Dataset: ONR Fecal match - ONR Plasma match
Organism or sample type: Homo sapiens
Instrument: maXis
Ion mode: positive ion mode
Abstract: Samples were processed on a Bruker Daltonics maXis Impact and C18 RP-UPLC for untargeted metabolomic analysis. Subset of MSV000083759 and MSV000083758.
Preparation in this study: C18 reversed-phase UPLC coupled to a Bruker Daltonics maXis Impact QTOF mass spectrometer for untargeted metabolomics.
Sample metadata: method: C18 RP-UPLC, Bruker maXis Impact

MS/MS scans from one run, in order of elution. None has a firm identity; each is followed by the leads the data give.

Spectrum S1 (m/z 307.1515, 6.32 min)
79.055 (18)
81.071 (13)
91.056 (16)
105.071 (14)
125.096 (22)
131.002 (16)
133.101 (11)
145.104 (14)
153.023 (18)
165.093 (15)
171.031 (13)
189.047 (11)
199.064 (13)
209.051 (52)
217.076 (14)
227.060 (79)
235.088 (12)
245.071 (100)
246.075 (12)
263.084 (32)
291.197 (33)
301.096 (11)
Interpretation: Reads as calcium adduct ion (CaC12H29NO3S+). Confidence 0.56.

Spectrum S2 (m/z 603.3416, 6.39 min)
97.102 (12) <C7H13+>
107.086 (4) <C8H11+>
125.097 (37) <C8H13O+>
135.082 (4)
143.108 (4)
153.092 (18) <C9H13O2+>
171.103 (52) <C9H15O3+>
172.106 (5)
189.114 (27) <C9H17O4+>
227.130 (100) <C12H19O4+>
228.133 (14)
245.140 (12) <C12H21O5+>
379.214 (11) <C21H31O6+>
397.225 (57) <C21H33O7+>
398.229 (13)
415.236 (58) <C21H35O8+>
416.239 (15)
549.309 (8) <C30H45O9+>
567.320 (13) <C30H47O10+>
568.323 (5)
585.331 (14) <C30H49O11+>
586.334 (5)
Interpretation: Ion formula probably C30H51O12+.

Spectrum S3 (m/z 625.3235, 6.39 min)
125.097 (1) <C8H13O+>
171.103 (2) <C9H15O3+>
189.114 (1) <C9H17O4+>
211.096 (11)
212.099 (1)
227.130 (5) <C12H19O4+>
228.133 (1)
249.112 (1)
393.974 (1)
415.237 (2)
416.240 (1)
437.218 (32)
438.221 (8)
439.224 (1)
455.991 (1)
477.992 (1)
540.010 (3)
558.019 (1)
622.033 (21)
623.036 (6)
623.342 (1)
625.323 (100) <C30H50NaO12+ precursor>
Interpretation: Ion formula probably C30H50NaO12+.

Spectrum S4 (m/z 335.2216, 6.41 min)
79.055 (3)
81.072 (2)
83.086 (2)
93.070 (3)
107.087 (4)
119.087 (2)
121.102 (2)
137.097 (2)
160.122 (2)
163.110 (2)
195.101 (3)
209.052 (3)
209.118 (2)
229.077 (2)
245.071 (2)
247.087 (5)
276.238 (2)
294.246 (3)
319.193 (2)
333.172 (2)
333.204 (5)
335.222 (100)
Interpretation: Ion formula probably C20H31O4+.

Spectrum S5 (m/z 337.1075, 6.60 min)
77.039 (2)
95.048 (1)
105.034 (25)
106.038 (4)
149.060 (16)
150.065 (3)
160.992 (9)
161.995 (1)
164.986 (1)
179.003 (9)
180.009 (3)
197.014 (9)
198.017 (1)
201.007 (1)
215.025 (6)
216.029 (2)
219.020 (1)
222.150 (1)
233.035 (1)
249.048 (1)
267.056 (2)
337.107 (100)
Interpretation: Likely Diethylene glycol dibenzoate, O=C(OCCOCCOC(=O)c1ccccc1)c1ccccc1 (C18H18O5, [M+Na]+).

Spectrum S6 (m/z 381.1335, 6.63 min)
93.071 (2) <C7H9+>
105.035 (3) <C7H5O+>
105.072 (2) <C8H9+>
107.087 (3) <C8H11+>
111.082 (2) <C7H11O+>
123.081 (2) <C8H11O+>
131.088 (2) <C10H11+>
133.103 (2) <C10H13+>
135.083 (2)
145.103 (2) <C11H13+>
147.117 (2) <C11H15+>
149.061 (8) <C9H9O2+>
151.113 (2) <C10H15O+>
165.092 (10) <C10H13O2+>
166.096 (2)
209.121 (3)
263.200 (2)
291.198 (4)
338.110 (2)
379.213 (2)
379.248 (7)
381.134 (100) <C17H21N2O8+ precursor>
Interpretation: Ion formula probably C17H21N2O8+. This spectrum alone may not be enough to confirm it. Confidence 0.65.

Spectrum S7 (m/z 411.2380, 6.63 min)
105.070 (3) <C8H9+>
109.102 (5) <C8H13+>
119.086 (5) <C9H11+>
121.101 (3) <C9H13+>
125.097 (3) <C8H13O+>
127.112 (5) <C8H15O+>
145.100 (5)
145.122 (4) <C8H17O2+>
159.116 (3)
201.150 (27) <C11H21O3+>
205.161 (3) <C14H21O+>
211.096 (29)
212.099 (3)
223.135 (3) <C13H19O3+>
245.141 (4) <C12H21O5+>
267.121 (7) <C12H20NaO5+>
395.295 (6)
397.309 (4)
408.246 (3)
409.220 (5)
409.259 (11)
411.239 (100) <C20H36NaO7+ precursor>
Interpretation: Ion formula probably C20H36NaO7+.

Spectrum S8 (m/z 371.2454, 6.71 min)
79.055 (7) <C6H7+>
83.087 (28) <C6H11+>
93.070 (7) <C7H9+>
95.087 (6) <C7H11+>
97.102 (45) <C7H13+>
107.087 (32) <C8H11+>
109.102 (26) <C8H13+>
111.081 (6) <C7H11O+>
121.103 (5) <C9H13+>
125.097 (100) <C8H13O+>
126.100 (9)
127.112 (28) <C8H15O+>
135.081 (15) <C9H11O+>
153.091 (13) <C9H13O2+>
161.133 (6) <C12H17+>
171.102 (47) <C9H15O3+>
189.114 (17) <C9H17O4+>
209.049 (5)
227.063 (5)
227.130 (16) <C12H19O4+>
245.068 (6)
371.245 (24) <C20H35O6+ precursor>
Interpretation: Ion formula probably C20H35O6+. A better scan would help confirm this. Confidence 0.67.

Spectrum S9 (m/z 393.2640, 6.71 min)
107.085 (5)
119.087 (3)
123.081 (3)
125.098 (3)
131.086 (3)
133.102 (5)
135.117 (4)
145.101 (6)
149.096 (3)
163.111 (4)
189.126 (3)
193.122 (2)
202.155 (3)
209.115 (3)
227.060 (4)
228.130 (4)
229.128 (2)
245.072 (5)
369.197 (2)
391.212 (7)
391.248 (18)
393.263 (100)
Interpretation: Ion formula probably C23H37O5+.

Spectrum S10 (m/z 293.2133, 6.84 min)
67.055 (4) <C5H7+>
79.055 (4) <C6H7+>
81.072 (4) <C6H9+>
91.054 (4) <C7H7+>
93.071 (5) <C7H9+>
95.049 (13) <C6H7O+>
105.071 (7) <C8H9+>
107.050 (5) <C7H7O+>
107.088 (6)
109.102 (6) <C8H13+>
117.071 (4) <C9H9+>
125.097 (4) <C8H13O+>
137.097 (5) <C9H13O+>
143.084 (5)
145.100 (7) <C11H13+>
151.113 (38) <C10H15O+>
159.118 (5) <C12H15+>
164.118 (6)
165.091 (4) <C10H13O2+>
165.127 (5) <C11H17O+>
291.194 (5)
293.214 (100) <C18H29O3+ precursor>
Interpretation: Ion formula probably C18H29O3+. A better scan would help confirm this. Confidence 0.74.

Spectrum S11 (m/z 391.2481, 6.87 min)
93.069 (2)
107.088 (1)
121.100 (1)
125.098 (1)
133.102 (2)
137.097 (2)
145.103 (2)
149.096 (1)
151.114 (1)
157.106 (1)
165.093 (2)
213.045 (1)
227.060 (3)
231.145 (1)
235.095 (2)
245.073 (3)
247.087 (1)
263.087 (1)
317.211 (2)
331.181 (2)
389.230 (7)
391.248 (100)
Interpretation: Ion formula probably C21H36NaO5+. A better scan would help confirm this.

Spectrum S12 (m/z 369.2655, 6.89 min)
79.055 (20) <C6H7+>
93.070 (43) <C7H9+>
95.050 (30) <C6H7O+>
95.086 (33) <C7H11+>
105.069 (26) <C8H9+>
107.050 (20) <C7H7O+>
107.087 (51) <C8H11+>
109.102 (29) <C8H13+>
121.101 (28) <C9H13+>
125.098 (20) <C8H13O+>
131.087 (18) <C10H11+>
133.101 (49) <C10H13+>
135.118 (28) <C10H15+>
145.102 (18) <C11H13+>
147.116 (31) <C11H15+>
149.134 (20) <C11H17+>
151.113 (100) <C10H15O+>
161.133 (52) <C12H17+>
163.113 (28) <C11H15O+>
165.129 (29) <C11H17O+>
179.143 (81) <C12H19O+>
277.217 (83) <C18H29O2+>
Interpretation: A weak lead: MG 18:3;O, C21H36O5, [M+H]+. Confidence 0.70.

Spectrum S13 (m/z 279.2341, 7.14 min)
67.055 (40) <C5H7+>
79.054 (23) <C6H7+>
81.071 (81) <C6H9+>
82.073 (7)
91.055 (10) <C7H7+>
93.071 (30) <C7H9+>
95.086 (100) <C7H11+>
96.088 (7)
105.072 (8) <C8H9+>
107.085 (17) <C8H11+>
109.102 (35) <C8H13+>
119.085 (6) <C9H11+>
121.101 (14) <C9H13+>
123.118 (12) <C9H15+>
131.086 (20) <C10H11+>
133.101 (10) <C10H13+>
135.081 (7) <C9H11O+>
135.119 (18) <C10H15+>
137.133 (8) <C10H17+>
145.102 (10) <C11H13+>
149.097 (8) <C10H13O+>
173.134 (15)
Interpretation: Likely the lipid FA 18:3 (C18H30O2, [M+H]+). Confidence 0.81.

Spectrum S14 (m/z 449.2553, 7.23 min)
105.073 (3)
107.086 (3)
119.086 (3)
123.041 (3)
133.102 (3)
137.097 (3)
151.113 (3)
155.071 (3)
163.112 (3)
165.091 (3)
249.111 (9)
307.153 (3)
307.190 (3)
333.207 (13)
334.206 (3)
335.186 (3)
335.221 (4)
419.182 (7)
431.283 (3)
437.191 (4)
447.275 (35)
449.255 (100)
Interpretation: Ion formula probably C25H37O7+. A better scan would help confirm this.

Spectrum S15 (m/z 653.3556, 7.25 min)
107.088 (1) <C8H11+>
125.096 (3) <C8H13O+>
149.097 (1) <C10H13O+>
167.109 (2) <C10H15O2+>
171.105 (2)
209.118 (1)
211.095 (5)
227.129 (5)
239.128 (8)
335.183 (1)
435.275 (1)
437.218 (11)
438.223 (3)
439.240 (1)
443.261 (2)
453.258 (1)
465.250 (21)
466.252 (6)
609.326 (1)
650.402 (5)
651.383 (13)
653.356 (100) <C32H54NaO12+ precursor>
Interpretation: Ion formula probably C32H54NaO12+. Confidence 0.57.

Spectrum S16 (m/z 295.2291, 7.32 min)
79.056 (23) <C6H7+>
81.071 (19) <C6H9+>
83.050 (19) <C5H7O+>
91.054 (22) <C7H7+>
93.072 (34)
95.050 (33) <C6H7O+>
95.086 (22) <C7H11+>
105.070 (25) <C8H9+>
107.086 (23) <C8H11+>
109.065 (20) <C7H9O+>
109.101 (23) <C8H13+>
119.086 (19) <C9H11+>
133.103 (23) <C10H13+>
135.118 (16) <C10H15+>
147.117 (22) <C11H15+>
151.112 (100) <C10H15O+>
152.115 (15)
153.128 (16) <C10H17O+>
161.134 (21) <C12H17+>
163.113 (31) <C11H15O+>
179.143 (24) <C12H19O+>
277.219 (24) <C18H29O2+>
Interpretation: A weak lead: FA 18:3;O, C18H30O3, [M+H]+. Confidence 0.68.

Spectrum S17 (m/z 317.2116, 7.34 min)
105.035 (8) <C7H5O+>
109.102 (4) <C8H13+>
123.084 (3)
149.059 (11)
161.098 (4) <C11H13O+>
215.021 (4)
245.067 (3)
317.211 (100) <C18H30NaO3+ precursor>
Interpretation: A weak lead: FA 18:3;O, C18H30O3, [M+Na]+. Another ion of the same compound would help confirm this. Confidence 0.64.

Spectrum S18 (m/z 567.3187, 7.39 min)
125.096 (2)
127.113 (2) <C8H15O+>
133.089 (2)
157.087 (2) <C8H13O3+>
197.081 (7)
211.096 (7)
213.114 (3) <C11H17O4+>
227.131 (3) <C12H19O4+>
357.230 (2) <C19H33O6+>
365.141 (2) <C13H26NaO10+>
371.247 (3) <C20H35O6+>
372.250 (2)
379.212 (13)
380.217 (4)
393.229 (16)
394.235 (3)
423.203 (11) <C20H32NaO8+>
424.204 (3)
563.993 (3)
564.357 (7)
565.373 (25)
567.318 (100) <C28H48NaO10+ precursor>
Interpretation: Ion formula probably C28H48NaO10+. Confidence 0.68.

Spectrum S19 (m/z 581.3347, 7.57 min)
125.097 (3) <C8H13O+>
127.113 (1) <C8H15O+>
153.092 (1) <C9H13O2+>
171.103 (4) <C9H15O3+>
189.114 (2) <C9H17O4+>
211.096 (13)
212.099 (1)
227.130 (6) <C12H19O4+>
228.133 (1)
249.112 (2)
353.197 (1)
369.231 (1) <C20H33O6+>
371.247 (8) <C20H35O6+>
372.252 (2)
391.213 (4) <C20H32NaO6+>
393.228 (24)
394.232 (6)
437.219 (10) <C21H34NaO8+>
438.223 (2)
578.359 (2)
579.320 (27)
581.335 (100) <C29H50NaO10+ precursor>
Interpretation: The ion is C29H50NaO10+. Likely class: Glycerolipids. Confidence 0.97.

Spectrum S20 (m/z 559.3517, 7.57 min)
97.102 (15) <C7H13+>
107.087 (7) <C8H11+>
125.097 (48) <C8H13O+>
127.113 (13) <C8H15O+>
143.108 (5) <C8H15O2+>
153.093 (12) <C9H13O2+>
171.103 (61) <C9H15O3+>
172.107 (8)
189.114 (30) <C9H17O4+>
227.130 (100) <C12H19O4+>
228.134 (14)
245.141 (10) <C12H21O5+>
369.231 (6) <C20H33O6+>
371.246 (69) <C20H35O6+>
372.251 (16)
397.225 (35) <C21H33O7+>
398.229 (9)
415.237 (24) <C21H35O8+>
416.240 (6)
541.342 (17) <C29H49O9+>
542.348 (7)
557.343 (6)
Interpretation: Ion formula probably C29H51O10+.

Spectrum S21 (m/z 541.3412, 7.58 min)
89.061 (11) <C4H9O2+>
95.086 (16) <C7H11+>
97.102 (38) <C7H13+>
107.087 (12) <C8H11+>
109.103 (14) <C8H13+>
125.098 (50) <C8H13O+>
127.111 (11) <C8H15O+>
135.082 (16) <C9H11O+>
149.060 (14) <C9H9O2+>
153.092 (16) <C9H13O2+>
163.077 (13) <C10H11O2+>
163.113 (14) <C11H15O+>
171.103 (35) <C9H15O3+>
189.114 (21) <C9H17O4+>
191.107 (12) <C12H15O2+>
227.130 (46) <C12H19O4+>
245.140 (14) <C12H21O5+>
371.246 (13) <C20H35O6+>
397.226 (13) <C21H33O7+>
538.347 (31)
539.336 (100)
541.342 (69)
Interpretation: The ion is C29H49O9+. Another ion of the same compound would help confirm this. Confidence 0.92.

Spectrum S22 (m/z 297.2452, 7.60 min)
67.056 (18) <C5H7+>
79.056 (19) <C6H7+>
81.034 (14) <C5H5O+>
81.071 (49) <C6H9+>
91.055 (22) <C7H7+>
93.070 (23) <C7H9+>
95.086 (48) <C7H11+>
97.065 (14) <C6H9O+>
105.070 (14) <C8H9+>
107.087 (22) <C8H11+>
109.103 (33) <C8H13+>
121.104 (15)
135.119 (22)
139.113 (24) <C9H15O+>
151.112 (16) <C10H15O+>
155.145 (19) <C10H19O+>
169.123 (100) <C10H17O2+>
171.035 (15)
183.140 (26) <C11H19O2+>
209.049 (19)
227.063 (37)
245.072 (26)
Interpretation: Ion formula probably C18H33O3+. A better scan would help confirm this. Confidence 0.76.
